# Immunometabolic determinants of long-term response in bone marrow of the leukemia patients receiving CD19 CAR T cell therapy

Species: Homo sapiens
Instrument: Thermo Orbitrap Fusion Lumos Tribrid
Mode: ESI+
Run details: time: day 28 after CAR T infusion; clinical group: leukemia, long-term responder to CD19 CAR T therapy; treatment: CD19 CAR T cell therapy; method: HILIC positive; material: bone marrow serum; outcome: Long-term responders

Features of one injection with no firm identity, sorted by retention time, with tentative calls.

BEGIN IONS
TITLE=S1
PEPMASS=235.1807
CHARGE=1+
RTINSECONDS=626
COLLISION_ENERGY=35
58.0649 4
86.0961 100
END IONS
Likely formula C14H22N2O ([M+H]+, ion C14H23N2O+). Estimated probability 0.99.

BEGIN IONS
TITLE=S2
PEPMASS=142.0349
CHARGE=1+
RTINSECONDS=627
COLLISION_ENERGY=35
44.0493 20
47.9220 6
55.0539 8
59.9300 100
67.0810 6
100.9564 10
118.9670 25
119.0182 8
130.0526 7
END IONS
Not annotated.

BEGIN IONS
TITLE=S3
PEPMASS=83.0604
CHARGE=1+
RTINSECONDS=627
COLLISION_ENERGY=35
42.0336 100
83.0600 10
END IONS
Composition C4H7N2+; not identified further. May be an in-source fragment. Estimated probability 0.99.

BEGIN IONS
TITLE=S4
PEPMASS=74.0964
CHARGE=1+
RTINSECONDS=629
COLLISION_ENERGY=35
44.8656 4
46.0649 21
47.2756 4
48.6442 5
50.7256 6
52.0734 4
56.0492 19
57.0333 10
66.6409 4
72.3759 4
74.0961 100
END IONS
Composition C4H12N+; not identified further.

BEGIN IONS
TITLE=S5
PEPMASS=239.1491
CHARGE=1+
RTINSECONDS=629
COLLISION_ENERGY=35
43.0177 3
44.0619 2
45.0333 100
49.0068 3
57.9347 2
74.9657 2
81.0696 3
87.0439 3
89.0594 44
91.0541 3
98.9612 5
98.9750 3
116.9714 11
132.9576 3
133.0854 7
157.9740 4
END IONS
[M+H]+ of C10H22O6; probably pentaethylene glycol, OCCOCCOCCOCCOCCO or a near isomer. Class: Organooxygen compounds. Estimated probability 0.78.
Candidates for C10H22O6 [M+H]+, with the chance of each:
- 0.48 pentaethylene glycol, OCCOCCOCCOCCOCCO
- 0.52 none of these

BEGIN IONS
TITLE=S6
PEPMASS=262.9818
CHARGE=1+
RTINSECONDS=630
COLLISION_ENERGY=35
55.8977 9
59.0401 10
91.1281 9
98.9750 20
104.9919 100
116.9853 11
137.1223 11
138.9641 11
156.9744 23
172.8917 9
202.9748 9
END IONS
Likely inorganic or metal-containing ion. Estimated probability 0.80.

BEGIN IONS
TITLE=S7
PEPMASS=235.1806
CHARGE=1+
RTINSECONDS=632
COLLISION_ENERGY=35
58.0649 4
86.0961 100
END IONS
Likely formula C14H22N2O ([M+H]+, ion C14H23N2O+). Estimated probability 0.99.

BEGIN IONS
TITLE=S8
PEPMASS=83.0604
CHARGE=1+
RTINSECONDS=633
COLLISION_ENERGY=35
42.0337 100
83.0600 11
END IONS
Composition C4H7N2+; not identified further. May be an in-source fragment. Estimated probability 0.99.

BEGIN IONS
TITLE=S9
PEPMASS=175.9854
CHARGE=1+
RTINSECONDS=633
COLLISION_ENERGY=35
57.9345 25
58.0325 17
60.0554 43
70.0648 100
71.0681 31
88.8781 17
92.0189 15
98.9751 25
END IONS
Likely inorganic or metal-containing ion. A better scan would help confirm this. Estimated probability 0.78.

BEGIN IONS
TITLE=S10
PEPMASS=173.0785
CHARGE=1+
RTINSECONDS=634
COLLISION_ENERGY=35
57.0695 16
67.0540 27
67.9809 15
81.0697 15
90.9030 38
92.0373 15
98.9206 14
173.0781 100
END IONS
Ion formula probably C6H14NaO4+. A better scan would help confirm this.

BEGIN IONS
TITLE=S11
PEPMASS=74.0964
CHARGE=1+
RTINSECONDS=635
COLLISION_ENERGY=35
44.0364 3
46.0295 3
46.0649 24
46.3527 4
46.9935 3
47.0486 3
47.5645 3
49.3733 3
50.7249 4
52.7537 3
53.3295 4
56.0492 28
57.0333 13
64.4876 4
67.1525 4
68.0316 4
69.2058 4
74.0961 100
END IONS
Composition C4H12N+; not identified further.

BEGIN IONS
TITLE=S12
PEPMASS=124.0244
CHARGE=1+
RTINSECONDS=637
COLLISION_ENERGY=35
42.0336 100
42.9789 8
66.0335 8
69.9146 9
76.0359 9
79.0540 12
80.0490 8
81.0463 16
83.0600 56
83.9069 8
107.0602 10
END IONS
No annotation.

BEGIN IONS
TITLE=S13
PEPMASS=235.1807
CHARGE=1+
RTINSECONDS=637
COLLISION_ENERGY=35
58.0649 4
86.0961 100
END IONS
Likely formula C14H22N2O ([M+H]+, ion C14H23N2O+). Estimated probability 0.99.

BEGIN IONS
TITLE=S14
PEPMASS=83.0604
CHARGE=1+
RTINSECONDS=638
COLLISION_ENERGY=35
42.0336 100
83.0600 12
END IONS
Composition C4H7N2+; not identified further. May be an in-source fragment. Estimated probability 0.99.

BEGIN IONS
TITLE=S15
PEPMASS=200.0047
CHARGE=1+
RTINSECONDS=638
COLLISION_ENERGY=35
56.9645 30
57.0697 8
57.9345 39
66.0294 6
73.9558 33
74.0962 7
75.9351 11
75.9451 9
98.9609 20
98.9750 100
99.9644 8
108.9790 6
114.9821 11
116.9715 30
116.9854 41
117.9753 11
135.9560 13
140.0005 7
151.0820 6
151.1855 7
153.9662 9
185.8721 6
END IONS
Likely inorganic or metal-containing ion. Estimated probability 0.80. The spectrum may be mixed.

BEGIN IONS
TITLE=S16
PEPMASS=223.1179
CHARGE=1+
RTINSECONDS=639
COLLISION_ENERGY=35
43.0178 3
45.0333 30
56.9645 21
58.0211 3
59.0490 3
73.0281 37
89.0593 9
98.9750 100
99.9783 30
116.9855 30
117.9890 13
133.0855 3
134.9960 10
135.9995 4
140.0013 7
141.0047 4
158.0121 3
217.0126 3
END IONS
Ion formula probably C9H19O6+. Some main peaks are unassigned, so the spectrum may be mixed.
